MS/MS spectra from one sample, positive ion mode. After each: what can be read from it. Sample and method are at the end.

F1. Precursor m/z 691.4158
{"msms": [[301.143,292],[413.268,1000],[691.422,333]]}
Tentative composition C40H60NaO8+. A better scan would help confirm this. (p = 0.73). Eluted at 8.6 min.

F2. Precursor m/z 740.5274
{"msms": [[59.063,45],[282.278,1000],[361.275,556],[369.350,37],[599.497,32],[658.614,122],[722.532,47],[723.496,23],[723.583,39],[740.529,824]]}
Tentative formulas, best first: C41H75NO8P+ (66% of fragment height). Eluted at 8.6 min.

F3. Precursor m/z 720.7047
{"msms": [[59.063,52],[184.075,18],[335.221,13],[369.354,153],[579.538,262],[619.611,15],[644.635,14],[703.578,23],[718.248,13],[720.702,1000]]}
Tentative formulas, best first: C50H90NO+ (47% of fragment height). Eluted at 8.7 min.

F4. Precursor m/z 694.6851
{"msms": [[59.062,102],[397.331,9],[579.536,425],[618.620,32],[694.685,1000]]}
Reads as inorganic or metal-containing ion. (p = 0.80). Eluted at 8.7 min.

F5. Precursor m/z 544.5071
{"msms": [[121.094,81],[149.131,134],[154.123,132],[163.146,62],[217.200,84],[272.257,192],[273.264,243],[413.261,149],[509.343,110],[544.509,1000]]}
Tentative composition C36H66NO2+. A better scan would help confirm this. Eluted at 8.8 min.

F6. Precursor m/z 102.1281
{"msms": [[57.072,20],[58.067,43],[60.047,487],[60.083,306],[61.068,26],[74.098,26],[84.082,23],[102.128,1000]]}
Tentative composition C6H16N+. Eluted at 8.8 min.

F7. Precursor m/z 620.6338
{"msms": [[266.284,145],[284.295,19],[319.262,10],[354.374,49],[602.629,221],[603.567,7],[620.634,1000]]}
Ion formula C41H82NO2+; adduct and structure open. Eluted at 8.8 min.

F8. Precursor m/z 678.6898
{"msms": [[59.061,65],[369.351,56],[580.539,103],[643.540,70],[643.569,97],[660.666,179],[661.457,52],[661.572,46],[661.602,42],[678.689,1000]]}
Reads as inorganic or metal-containing ion. (p = 0.65). Eluted at 8.8 min.

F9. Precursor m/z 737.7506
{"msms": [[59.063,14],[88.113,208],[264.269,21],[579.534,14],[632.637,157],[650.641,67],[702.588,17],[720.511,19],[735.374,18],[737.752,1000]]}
Fragments with one fitting formula: 88.113 C5H14N+. Tentative formulas, best first: C47H97N2O3+ (32% of fragment height). Eluted at 8.9 min.

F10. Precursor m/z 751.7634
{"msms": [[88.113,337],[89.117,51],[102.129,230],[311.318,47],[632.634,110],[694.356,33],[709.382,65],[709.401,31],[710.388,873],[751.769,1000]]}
Fragments with one fitting formula: 102.129 C6H16N+, 88.113 C5H14N+. Eluted at 8.9 min.

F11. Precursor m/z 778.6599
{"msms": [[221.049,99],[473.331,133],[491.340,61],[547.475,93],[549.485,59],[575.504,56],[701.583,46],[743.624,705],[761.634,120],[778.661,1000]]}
Losses from the precursor: NH3 to 761.634, H2O + NH3 to 743.624. Eluted at 9.0 min.

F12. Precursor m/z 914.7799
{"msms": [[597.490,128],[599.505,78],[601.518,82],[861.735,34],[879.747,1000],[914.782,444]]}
Tentative composition C57H104NO7+. Eluted at 9.1 min.
Annotated peaks: 914.782 C57H104NO7+ (precursor) | 879.747 C57H99O6+ (loss of H2O + NH3) | 601.518 C39H69O4+ | 599.505 C39H67O4+ | 597.490 C39H65O4+

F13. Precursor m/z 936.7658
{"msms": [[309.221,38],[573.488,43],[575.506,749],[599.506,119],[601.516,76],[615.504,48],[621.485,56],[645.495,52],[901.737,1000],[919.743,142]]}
Ion formula C57H103NNaO7+; adduct and structure open. This ion alone may not settle the call. Eluted at 9.1 min.

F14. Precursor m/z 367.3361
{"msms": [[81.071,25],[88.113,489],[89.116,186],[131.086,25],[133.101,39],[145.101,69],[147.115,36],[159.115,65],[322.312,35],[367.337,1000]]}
Fragments with one fitting formula: 145.101 C11H13+, 133.101 C10H13+, 131.086 C10H11+, 88.113 C5H14N+, 81.071 C6H9+. Eluted at 9.1 min.

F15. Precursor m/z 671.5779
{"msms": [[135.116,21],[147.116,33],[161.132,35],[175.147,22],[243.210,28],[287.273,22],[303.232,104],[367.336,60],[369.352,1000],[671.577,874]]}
Probably CE 20:5, C47H74O2, as [M+H]+. (p = 0.75). Eluted at 9.1 min.
Annotated peaks: 671.577 C47H75O2+ (precursor) | 369.352 C27H45+ | 367.336 C27H43+ | 303.232 C20H31O2+

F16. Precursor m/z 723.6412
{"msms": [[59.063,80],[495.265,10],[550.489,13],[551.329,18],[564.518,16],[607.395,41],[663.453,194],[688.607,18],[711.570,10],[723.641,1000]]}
Tentative composition C47H83N2O3+. This ion alone may not settle the call. Eluted at 9.2 min.

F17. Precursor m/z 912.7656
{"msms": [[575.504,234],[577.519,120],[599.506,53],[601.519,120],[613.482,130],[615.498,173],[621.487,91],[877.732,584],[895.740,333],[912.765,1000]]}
Tentative composition C57H102NO7+. Eluted at 9.2 min.
Annotated peaks: 912.765 C57H102NO7+ (precursor) | 895.740 C57H99O7+ (loss of NH3) | 877.732 C57H97O6+ (loss of H2O + NH3) | 615.498 C39H67O5+ | 613.482 C39H65O5+ | 601.519 C39H69O4+ | 599.506 C39H67O4+ | 577.519 C37H69O4+ | 575.504 C37H67O4+

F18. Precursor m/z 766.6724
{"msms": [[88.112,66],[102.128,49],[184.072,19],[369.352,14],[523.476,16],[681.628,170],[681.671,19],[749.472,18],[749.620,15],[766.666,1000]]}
Fragments with one fitting formula: 102.128 C6H16N+, 88.112 C5H14N+. Eluted at 9.2 min.

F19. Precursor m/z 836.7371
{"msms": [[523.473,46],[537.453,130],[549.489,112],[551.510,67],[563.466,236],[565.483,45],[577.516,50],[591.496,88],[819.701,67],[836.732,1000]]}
Ion C51H98NO7+, likely [M+NH4]+ of C51H94O7; structure open. (p = 0.96). Eluted at 9.3 min.
Annotated peaks: 836.732 C51H98NO7+ (precursor) | 591.496 C37H67O5+ | 577.516 C37H69O4+ | 565.483 C35H65O5+ | 563.466 C35H63O5+ | 549.489 C35H65O4+ | 537.453 C33H61O5+ | 523.473 C33H63O4+

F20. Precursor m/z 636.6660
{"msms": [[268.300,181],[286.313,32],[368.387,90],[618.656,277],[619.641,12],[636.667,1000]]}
[M+H]+ of C42H85NO2; a weak lead is N-[(2S,3R)-3-hydroxyoctadecan-2-yl]tetracosanamide, CCCCCCCCCCCCCCCCCCCCCCCC(=O)NC(C)C(O)CCCCCCCCCCCCCCC or something close to it. (p = 0.53). Eluted at 9.3 min.
Chance of each structure for C42H85NO2 [M+H]+: 0.53 N-[(2S,3R)-3-hydroxyoctadecan-2-yl]tetracosanamide, CCCCCCCCCCCCCCCCCCCCCCCC(=O)NC(C)C(O)CCCCCCCCCCCCCCC | 0.05 N-(1-hydroxyoctadecan-2-yl)tetracosanamide, CCCCCCCCCCCCCCCCCCCCCCCC(=O)NC(CO)CCCCCCCCCCCCCCCC | 0.42 none of these
Annotated peaks: 636.667 C42H86NO2+ (precursor) | 619.641 C42H83O2+ (loss of NH3) | 618.656 C42H84NO+ (loss of H2O) | 368.387 C24H50NO+ | 268.300 C18H38N+

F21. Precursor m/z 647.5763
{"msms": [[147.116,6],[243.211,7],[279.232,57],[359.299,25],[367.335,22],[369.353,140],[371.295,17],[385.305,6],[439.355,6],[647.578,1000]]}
Tentatively the lipid CE 18:3 (C45H74O2, [M+H]+). (p = 0.52). Eluted at 9.3 min.
Annotated peaks: 647.578 C45H75O2+ (precursor) | 439.355 C30H47O2+ | 371.295 C25H39O2+ | 369.353 C27H45+ | 367.335 C27H43+ | 279.232 C18H31O2+ | 243.211 C18H27+ | 147.116 C11H15+

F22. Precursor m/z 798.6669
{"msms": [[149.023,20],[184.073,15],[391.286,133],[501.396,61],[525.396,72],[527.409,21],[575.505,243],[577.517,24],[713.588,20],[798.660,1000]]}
Tentative composition C50H88NO6+. Eluted at 9.4 min.
Annotated peaks: 798.660 C50H88NO6+ (precursor) | 713.588 C49H77O3+ (loss of CH11NO3) | 577.517 C37H69O4+ | 575.505 C37H67O4+ | 527.409 C34H55O4+ | 525.396 C34H53O4+ | 501.396 C32H53O4+ | 391.286 C24H39O4+ | 149.023 C8H5O3+

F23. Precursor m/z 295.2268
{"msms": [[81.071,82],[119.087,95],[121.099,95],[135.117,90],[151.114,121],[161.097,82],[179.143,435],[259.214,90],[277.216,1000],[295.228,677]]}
Tentatively the lipid FA 18:3;O (C18H30O3, [M+H]+). A better scan would help confirm this. (p = 0.54). Eluted at 9.4 min.
Annotated peaks: 295.228 C18H31O3+ (precursor) | 277.216 C18H29O2+ (loss of H2O) | 179.143 C12H19O+ | 161.097 C11H13O+ | 135.117 C10H15+ | 81.071 C6H9+

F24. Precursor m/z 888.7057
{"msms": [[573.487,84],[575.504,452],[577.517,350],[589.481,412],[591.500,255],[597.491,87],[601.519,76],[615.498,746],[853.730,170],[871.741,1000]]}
Ion formula C57H94NO6+; adduct and structure open. (p = 0.98). Eluted at 9.5 min.
Annotated peaks: 615.498 C39H67O5+ | 601.519 C39H69O4+ | 591.500 C37H67O5+ | 589.481 C37H65O5+ | 577.517 C37H69O4+ | 575.504 C37H67O4+ | 573.487 C37H65O4+

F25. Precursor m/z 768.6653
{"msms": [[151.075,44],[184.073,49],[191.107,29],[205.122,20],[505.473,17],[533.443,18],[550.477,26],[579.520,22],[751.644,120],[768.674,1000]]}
No confident match or formula. Eluted at 9.5 min.

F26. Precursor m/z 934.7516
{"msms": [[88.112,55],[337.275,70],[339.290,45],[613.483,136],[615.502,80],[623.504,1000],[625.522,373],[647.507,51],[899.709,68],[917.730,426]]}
Tentative composition C59H100NO7+. (p = 0.89). Eluted at 9.5 min.
Annotated peaks: 899.709 C59H95O6+ (loss of H2O + NH3) | 647.507 C43H67O4+ | 623.504 C41H67O4+ | 613.483 C39H65O5+ | 339.290 C21H39O3+ | 337.275 C21H37O3+

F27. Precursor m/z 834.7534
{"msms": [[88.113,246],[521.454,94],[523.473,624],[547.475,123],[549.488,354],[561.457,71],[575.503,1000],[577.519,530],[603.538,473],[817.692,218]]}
Tentative composition C52H100NO6+. (p = 0.63). Eluted at 9.6 min.
Annotated peaks: 603.538 C39H71O4+ | 577.519 C37H69O4+ | 575.503 C37H67O4+ | 549.488 C35H65O4+ | 547.475 C35H63O4+ | 523.473 C33H63O4+ | 521.454 C33H61O4+

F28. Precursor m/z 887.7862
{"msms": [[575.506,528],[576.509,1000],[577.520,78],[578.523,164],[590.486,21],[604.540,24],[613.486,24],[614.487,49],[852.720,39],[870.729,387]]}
Tentative composition C56H104NO6+. Eluted at 9.7 min.

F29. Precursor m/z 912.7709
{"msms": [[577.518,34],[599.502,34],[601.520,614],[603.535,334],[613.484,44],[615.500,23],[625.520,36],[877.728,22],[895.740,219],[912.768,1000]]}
Tentative composition C57H102NO7+. Eluted at 9.8 min.
Annotated peaks: 912.768 C57H102NO7+ (precursor) | 895.740 C57H99O7+ (loss of NH3) | 625.520 C41H69O4+ | 613.484 C39H65O5+ | 603.535 C39H71O4+ | 601.520 C39H69O4+ | 599.502 C39H67O4+ | 577.518 C37H69O4+

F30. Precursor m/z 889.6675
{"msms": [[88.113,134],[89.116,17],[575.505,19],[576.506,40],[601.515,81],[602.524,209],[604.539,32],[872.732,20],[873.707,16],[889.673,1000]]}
Tentative composition C55H94KO6+. Eluted at 9.8 min.
Annotated peaks: 889.673 C55H94KO6+ (precursor) | 604.539 C39H72O4+• | 602.524 C39H70O4+• | 601.515 C41H70K+ | 576.506 C39H69K+• | 575.505 C37H67O4+

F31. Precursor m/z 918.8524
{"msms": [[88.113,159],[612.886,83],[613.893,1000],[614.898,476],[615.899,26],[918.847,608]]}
Tentative composition C58H112NO6+. Much of the strong signal is not assigned to this ion. Eluted at 10.4 min.

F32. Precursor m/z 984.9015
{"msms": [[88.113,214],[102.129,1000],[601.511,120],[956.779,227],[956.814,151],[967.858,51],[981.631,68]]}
Tentative composition C63H118NO6+. A better scan would help confirm this. (p = 0.79). Eluted at 10.5 min.

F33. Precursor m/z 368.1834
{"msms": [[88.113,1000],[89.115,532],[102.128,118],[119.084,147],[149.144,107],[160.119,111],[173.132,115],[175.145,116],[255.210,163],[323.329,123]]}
Fragments with one fitting formula: 102.128 C6H16N+, 88.113 C5H14N+. Eluted at 10.5 min.

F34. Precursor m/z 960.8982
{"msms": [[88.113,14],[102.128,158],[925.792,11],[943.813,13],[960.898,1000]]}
Tentative composition C61H118NO6+. (p = 0.83). Eluted at 10.6 min.

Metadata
Study design: Plasma from bariatric weight loss clinic patients with different glycemic status (normoglycemic, pre-diabetic, diabetic) and with or without neuropathy was profiled by untargeted metabolomics. The design allows comparing glycemic groups and neuropathy status.
Method: reversed-phase LC-MS positive mode QTOF
Run type: pooled QC
Title: Metabolomics Workbench ST000743 - GNPS - Metabolomics of bariatric weight loss
Tags: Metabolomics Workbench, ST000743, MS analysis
